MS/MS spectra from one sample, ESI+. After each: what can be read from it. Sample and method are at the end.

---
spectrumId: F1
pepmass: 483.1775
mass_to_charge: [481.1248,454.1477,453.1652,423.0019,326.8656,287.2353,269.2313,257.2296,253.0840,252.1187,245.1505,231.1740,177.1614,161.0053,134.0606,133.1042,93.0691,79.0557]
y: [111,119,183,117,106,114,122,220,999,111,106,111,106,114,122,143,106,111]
Ion formula probably C28H28NaO6+. This ion alone may not settle the call. Eluted at 5.0 min.

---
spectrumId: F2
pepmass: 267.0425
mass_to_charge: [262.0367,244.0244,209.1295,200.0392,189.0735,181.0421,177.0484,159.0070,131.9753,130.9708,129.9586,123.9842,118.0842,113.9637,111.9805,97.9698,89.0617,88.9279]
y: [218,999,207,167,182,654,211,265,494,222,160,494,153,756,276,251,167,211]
Neutral losses: C3H2O3 to 181.0421. No confident formula. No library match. Eluted at 1.5 min.

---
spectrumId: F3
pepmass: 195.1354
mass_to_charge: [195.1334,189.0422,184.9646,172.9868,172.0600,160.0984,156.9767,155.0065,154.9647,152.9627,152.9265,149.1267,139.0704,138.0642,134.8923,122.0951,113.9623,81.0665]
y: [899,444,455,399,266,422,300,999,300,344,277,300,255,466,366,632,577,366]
Neutral losses: H2O + NH3 to 160.0984. No confident formula. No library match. Eluted at 2.5 min.

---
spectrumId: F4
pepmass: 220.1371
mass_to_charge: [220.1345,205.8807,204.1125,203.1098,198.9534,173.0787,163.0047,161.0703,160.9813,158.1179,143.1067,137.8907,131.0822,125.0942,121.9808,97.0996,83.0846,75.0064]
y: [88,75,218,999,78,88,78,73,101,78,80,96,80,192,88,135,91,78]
Ion formula probably C10H22NO2S+. This scan alone may not settle the call. Eluted at 2.9 min.
Peak assignments: 83.0846: C6H11+ | 143.1067: C8H15O2+ loss of C2H7NS | 158.1179: C8H16NO2+ loss of C2H6S | 203.1098: C10H19O2S+ loss of NH3 | 220.1345: C10H22NO2S+ (precursor)

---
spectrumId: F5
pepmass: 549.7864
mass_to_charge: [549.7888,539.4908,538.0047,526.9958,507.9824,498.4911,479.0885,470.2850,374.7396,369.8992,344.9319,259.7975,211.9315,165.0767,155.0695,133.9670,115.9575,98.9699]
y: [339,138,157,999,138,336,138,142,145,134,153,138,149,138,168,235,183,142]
Low-mass fragments fit 155.0695 C8H11O3+. No confident formula. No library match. Eluted at 2.3 min.

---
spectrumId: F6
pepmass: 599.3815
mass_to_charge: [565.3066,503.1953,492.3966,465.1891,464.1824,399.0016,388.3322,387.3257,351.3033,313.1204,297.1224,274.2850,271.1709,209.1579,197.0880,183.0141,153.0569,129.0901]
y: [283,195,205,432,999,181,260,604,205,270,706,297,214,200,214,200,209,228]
Ion formula probably C32H55O10+. This scan alone may not settle the call. Some main peaks are unassigned, so the spectrum may be mixed. Eluted at 5.4 min.

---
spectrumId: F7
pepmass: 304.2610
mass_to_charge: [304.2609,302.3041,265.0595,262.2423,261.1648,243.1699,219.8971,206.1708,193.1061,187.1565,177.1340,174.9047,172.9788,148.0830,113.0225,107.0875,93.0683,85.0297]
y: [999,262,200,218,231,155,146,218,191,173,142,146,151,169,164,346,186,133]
Ion formula C18H35NNaO+; adduct and structure open. This ion alone may not settle the call. Some main peaks are unassigned, so the spectrum may be mixed. Eluted at 9.5 min.

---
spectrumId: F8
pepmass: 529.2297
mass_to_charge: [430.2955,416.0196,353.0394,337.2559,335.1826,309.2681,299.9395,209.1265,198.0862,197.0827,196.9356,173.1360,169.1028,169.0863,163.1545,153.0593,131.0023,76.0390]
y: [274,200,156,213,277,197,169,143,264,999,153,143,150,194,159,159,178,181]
Ion formula probably C25H37O12+. This ion alone may not settle the call. Some main peaks are unassigned, so the spectrum may be mixed. Eluted at 4.1 min.

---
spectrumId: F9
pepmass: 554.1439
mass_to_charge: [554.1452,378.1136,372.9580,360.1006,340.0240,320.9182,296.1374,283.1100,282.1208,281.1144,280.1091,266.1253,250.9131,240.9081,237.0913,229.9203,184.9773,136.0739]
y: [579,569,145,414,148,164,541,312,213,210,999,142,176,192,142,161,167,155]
C23H28N3O11S+; most likely C23H27N3O11S as [M+H]+. No structure assigned. Class: Benzimidazoles. This scan alone may not settle the call. Eluted at 2.6 min.
Peak assignments: 237.0913: C16H13O2+ | 266.1253: C13H18N2O4+• | 282.1208: C13H18N2O5+• | 283.1100: C13H19N2O3S+ | 340.0240: C14H12O8S+• | 360.1006: C17H18N3O4S+ | 378.1136: C13H20N3O10+ | 554.1452: C23H28N3O11S+ (precursor)

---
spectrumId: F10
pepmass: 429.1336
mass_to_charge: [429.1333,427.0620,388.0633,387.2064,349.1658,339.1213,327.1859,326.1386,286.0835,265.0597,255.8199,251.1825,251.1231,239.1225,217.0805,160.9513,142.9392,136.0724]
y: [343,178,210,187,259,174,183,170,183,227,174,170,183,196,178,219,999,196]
Neutral losses: HPO3 to 349.1658. No confident formula. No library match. Eluted at 3.4 min.

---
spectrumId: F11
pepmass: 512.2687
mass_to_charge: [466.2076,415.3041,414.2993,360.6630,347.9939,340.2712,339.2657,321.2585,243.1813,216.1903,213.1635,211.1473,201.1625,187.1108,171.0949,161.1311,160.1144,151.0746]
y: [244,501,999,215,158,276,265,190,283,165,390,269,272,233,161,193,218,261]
Ion formula probably C26H42NO7S+. This scan alone may not settle the call. Eluted at 4.2 min.

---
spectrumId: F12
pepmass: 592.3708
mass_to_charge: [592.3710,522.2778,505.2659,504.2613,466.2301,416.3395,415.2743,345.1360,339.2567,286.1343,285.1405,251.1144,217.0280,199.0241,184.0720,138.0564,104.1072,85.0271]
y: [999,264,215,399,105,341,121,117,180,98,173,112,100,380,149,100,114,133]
Low-mass fragments fit 104.1072 C5H14NO+. No confident formula. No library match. Eluted at 4.7 min.

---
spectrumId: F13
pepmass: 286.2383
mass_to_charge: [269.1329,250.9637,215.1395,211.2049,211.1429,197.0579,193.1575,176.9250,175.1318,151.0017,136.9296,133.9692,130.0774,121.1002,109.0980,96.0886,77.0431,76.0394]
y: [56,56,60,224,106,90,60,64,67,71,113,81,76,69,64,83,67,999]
C16H32NO3+; most likely C16H31NO3 as [M+H]+. No structure assigned. Class: Carboxylic acids and derivatives. Eluted at 7.7 min.
Ranked candidates for C16H31NO3 [M+H]+: Gly-C14:0, CCCCCCCCCCCCCC(=O)NCC(=O)O 26% | none of these 74%
Peak assignments: 76.0394: C2H6NO2+ | 121.1002: C9H13+ | 175.1318: C9H19O3+ | 193.1575: C13H21O+ loss of C3H11NO2 | 211.2049: C14H27O+ loss of C2H5NO2

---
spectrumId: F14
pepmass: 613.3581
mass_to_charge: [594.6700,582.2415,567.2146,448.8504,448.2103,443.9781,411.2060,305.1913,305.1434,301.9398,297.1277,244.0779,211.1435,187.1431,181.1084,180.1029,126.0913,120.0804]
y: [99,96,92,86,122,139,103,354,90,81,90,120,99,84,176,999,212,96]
Ion formula probably C33H49N4O7+. This scan alone may not settle the call. Eluted at 4.6 min.

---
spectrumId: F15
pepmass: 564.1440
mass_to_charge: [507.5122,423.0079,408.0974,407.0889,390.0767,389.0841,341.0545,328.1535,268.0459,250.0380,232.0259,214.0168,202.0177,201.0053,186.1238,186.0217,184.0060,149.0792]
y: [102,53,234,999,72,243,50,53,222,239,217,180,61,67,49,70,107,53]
No confident formula. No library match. Eluted at 2.8 min.

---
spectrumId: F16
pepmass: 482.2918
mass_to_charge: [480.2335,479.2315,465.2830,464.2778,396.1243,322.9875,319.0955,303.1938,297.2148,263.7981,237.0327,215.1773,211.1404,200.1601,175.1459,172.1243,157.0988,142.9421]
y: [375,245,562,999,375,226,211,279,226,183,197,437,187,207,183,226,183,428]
No confident formula. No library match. Eluted at 4.9 min.

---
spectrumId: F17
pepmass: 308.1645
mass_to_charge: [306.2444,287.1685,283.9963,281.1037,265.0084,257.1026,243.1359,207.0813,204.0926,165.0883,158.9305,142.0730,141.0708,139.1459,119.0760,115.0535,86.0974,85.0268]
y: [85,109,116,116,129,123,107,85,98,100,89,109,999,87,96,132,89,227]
Ion formula probably C20H22NO2+. Eluted at 3.6 min.

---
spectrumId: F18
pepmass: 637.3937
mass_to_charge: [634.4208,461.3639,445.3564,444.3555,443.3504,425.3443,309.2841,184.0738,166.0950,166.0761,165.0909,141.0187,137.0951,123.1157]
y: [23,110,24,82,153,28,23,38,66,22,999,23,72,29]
C35H57O10+; most likely C35H56O10 as [M+H]+. No structure assigned. Class: Prenol lipids. Eluted at 8.3 min.
Ranked candidates for C35H56O10 [M+H]+: Cc1c(C)c2c(c(C)c1O)CCC(C)(CCCC(C)CCCC(C)CCCC(C)C(=O)OC1OC(C(=O)O)C(O)C(O)C1O)O2 (in silico) 10% | none of these 90%
Peak assignments: 137.0951: C9H13O+ | 165.0909: C10H13O2+ | 443.3504: C29H47O3+

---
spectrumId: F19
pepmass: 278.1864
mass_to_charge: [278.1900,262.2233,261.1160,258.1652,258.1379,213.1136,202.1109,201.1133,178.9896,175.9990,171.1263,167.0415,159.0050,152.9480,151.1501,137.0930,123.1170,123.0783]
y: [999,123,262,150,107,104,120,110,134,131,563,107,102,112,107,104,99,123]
Low-mass fragments fit 123.1170 C9H15+. No confident formula. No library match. Eluted at 2.2 min.

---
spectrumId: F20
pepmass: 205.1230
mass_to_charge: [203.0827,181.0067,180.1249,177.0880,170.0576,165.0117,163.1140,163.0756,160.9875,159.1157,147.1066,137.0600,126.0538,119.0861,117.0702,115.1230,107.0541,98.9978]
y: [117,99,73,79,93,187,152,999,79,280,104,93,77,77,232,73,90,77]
Neutral losses: C3H6 to 163.0756. Low-mass fragments fit 115.1230 C6H15N2+. No confident formula. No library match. Eluted at 3.5 min.

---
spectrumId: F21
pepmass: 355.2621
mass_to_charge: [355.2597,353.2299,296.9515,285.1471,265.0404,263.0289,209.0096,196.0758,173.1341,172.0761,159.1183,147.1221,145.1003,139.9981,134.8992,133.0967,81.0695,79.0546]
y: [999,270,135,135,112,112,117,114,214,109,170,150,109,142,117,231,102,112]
Low-mass fragments fit 133.0967 C5H13N2O2+, 81.0695 C6H9+, 79.0546 C6H7+. No confident formula. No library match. Eluted at 4.6 min.

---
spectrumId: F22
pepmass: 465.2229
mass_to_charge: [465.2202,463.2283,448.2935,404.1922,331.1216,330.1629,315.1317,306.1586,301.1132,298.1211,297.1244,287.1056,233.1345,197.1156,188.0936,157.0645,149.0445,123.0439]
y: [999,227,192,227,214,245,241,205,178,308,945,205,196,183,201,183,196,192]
Low-mass fragments fit 149.0445 C5H9O5+, 123.0439 C7H7O2+. No confident formula. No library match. Eluted at 3.9 min.

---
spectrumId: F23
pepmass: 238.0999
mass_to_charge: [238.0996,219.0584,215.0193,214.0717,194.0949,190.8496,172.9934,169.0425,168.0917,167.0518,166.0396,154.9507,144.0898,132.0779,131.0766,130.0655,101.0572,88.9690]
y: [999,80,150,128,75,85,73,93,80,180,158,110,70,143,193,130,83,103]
Ion formula C13H17ClNO+; adduct and structure open. This scan alone may not settle the call. Eluted at 2.4 min.

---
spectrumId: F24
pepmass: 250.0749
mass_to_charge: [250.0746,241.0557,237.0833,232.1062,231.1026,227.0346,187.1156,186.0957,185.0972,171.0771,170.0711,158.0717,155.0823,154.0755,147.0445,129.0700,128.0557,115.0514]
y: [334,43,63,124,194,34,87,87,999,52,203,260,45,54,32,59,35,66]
Likely calcium adduct ion: CaC11H16NO3+. Eluted at 5.0 min.

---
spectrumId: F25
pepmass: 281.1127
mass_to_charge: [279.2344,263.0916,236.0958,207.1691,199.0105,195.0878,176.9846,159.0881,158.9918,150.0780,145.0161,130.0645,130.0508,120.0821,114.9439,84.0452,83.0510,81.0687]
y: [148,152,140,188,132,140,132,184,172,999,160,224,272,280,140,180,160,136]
Ion formula C13H17N2O5+; adduct and structure open. This scan alone may not settle the call. Eluted at 1.4 min.

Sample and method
Sample origin: Homo sapiens
Mass spectrometer: maXis 4G
Study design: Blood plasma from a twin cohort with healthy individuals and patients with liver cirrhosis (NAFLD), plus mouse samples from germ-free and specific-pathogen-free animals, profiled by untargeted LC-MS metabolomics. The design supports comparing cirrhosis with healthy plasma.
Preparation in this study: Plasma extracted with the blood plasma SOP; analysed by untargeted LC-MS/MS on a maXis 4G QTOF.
Material: blood plasma
Clinical group: liver cirrhosis
Dataset: Nobel twin study blood plasma
